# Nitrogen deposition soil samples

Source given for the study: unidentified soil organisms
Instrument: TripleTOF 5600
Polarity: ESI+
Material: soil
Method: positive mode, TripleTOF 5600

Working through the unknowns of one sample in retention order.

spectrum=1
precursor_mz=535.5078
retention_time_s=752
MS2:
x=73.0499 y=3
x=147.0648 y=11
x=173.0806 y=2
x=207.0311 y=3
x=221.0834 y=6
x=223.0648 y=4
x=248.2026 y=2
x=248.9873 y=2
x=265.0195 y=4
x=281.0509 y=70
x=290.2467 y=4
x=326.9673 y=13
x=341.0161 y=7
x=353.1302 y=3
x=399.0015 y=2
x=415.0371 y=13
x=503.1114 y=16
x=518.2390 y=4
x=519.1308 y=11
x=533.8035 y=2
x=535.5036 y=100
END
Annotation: Reads as siloxane background ion.

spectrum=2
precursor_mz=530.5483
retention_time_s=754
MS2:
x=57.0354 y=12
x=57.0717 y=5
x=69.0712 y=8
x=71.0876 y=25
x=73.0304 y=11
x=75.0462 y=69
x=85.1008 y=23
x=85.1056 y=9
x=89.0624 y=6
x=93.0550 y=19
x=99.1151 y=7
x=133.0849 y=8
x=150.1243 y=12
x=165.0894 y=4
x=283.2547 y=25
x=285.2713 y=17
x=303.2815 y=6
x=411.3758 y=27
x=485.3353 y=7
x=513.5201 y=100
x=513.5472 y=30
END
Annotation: A weak lead: MG O-30:0, C33H68O3, [M+NH4]+.

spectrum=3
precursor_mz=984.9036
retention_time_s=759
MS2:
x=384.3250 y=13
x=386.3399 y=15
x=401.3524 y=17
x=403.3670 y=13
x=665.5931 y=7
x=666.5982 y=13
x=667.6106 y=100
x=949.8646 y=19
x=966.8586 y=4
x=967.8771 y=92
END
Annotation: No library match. Formula: undetermined. Precursor loses NH3 to 967.8771, H2O + NH3 to 949.8646.

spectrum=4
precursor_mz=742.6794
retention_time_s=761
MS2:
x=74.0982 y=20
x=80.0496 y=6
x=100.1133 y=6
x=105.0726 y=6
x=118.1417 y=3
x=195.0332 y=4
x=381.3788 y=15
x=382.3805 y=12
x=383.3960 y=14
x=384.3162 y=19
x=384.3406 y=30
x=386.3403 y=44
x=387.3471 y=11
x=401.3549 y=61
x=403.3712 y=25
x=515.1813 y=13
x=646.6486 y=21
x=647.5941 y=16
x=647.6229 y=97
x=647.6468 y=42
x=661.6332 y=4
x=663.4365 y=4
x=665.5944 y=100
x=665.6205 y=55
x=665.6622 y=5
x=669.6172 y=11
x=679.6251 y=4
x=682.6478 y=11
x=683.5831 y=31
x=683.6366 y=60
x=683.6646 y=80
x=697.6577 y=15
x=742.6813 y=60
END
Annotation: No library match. Formula: undetermined. Precursor loses CH3NO to 697.6577. By mass alone: 100.1133 C6H14N+, 80.0496 C5H6N+.

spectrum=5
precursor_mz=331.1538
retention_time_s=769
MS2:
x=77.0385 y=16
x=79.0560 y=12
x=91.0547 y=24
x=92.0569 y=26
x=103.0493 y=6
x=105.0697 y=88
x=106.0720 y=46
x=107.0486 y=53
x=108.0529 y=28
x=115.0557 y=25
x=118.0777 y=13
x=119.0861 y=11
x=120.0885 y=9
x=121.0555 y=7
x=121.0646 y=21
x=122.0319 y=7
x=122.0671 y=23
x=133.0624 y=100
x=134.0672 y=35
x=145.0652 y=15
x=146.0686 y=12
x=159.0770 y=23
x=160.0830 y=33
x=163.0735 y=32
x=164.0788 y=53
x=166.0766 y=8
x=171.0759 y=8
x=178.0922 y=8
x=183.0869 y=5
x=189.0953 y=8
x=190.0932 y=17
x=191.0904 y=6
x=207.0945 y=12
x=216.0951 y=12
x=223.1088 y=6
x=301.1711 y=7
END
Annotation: Likely formula C19H22O5 ([M+H]+, ion C19H23O5+). Much of the strong signal is not assigned to this ion.

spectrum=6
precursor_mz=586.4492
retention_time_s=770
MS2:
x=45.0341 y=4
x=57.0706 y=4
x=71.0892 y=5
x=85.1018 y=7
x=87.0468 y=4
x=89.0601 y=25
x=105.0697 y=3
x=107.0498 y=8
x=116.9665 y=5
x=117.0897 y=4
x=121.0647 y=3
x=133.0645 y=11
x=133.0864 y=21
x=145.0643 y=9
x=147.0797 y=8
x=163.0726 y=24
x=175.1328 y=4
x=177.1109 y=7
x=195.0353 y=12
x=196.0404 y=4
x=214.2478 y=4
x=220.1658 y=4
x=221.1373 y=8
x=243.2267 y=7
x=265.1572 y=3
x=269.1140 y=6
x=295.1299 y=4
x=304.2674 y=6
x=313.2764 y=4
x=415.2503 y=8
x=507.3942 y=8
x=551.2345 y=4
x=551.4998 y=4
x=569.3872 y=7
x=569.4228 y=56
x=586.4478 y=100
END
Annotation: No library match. Formula: undetermined. Precursor loses NH3 to 569.4228. By mass alone: 89.0601 C4H9O2+, 85.1018 C6H13+, 57.0706 C4H9+, 45.0341 C2H5O+. Commonly read as 89.0601 (polyethylene glycol unit), though other structures fit.

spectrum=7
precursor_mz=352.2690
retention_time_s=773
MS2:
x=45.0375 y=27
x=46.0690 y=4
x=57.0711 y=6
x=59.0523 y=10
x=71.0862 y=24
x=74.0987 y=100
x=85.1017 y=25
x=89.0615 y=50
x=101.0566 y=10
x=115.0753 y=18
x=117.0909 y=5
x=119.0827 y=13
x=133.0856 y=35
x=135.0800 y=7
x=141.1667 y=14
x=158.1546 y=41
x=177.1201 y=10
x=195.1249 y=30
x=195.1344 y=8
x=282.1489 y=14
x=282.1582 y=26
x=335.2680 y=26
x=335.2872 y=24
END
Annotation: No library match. Formula: undetermined. By mass alone: 85.1017 C6H13+, 71.0862 C5H11+, 57.0711 C4H9+.

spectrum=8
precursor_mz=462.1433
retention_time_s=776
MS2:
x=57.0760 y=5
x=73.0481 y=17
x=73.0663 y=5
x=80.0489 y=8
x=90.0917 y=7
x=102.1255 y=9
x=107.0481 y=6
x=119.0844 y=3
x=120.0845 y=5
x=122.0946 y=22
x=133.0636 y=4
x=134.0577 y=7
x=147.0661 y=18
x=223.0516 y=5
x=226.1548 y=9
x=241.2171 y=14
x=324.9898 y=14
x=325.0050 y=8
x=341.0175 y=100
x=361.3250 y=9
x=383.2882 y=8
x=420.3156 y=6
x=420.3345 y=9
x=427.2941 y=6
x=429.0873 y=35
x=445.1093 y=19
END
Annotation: Reads as siloxane background ion.
